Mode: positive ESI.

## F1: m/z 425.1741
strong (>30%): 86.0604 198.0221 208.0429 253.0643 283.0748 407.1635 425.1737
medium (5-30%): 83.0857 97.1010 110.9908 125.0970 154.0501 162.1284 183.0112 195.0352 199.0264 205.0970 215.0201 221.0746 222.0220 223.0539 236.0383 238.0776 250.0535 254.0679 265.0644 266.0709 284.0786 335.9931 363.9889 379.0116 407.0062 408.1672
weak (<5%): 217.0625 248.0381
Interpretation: Formula candidates: C20H29N2O6S+ (85% of fragment height). Precursor loses H2O to 407.1635. Small ions: 162.1284 C11H16N+, 154.0501 C7H8NO3+, 97.1010 C7H13+, 86.0604 C4H8NO+, 83.0857 C6H11+. Retention time: 9.5 min.

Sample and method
Sample origin: Burkholderia cenocepacia
Mass spectrometer: impact II
Preparation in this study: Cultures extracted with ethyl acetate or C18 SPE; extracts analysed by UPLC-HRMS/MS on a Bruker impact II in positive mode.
Sample: genotype: hmgA mutant (pyomelanin-producing); strain: K56-2; medium: M9 minimal medium; method: positive mode, impact II; extract: C18 SPE
Data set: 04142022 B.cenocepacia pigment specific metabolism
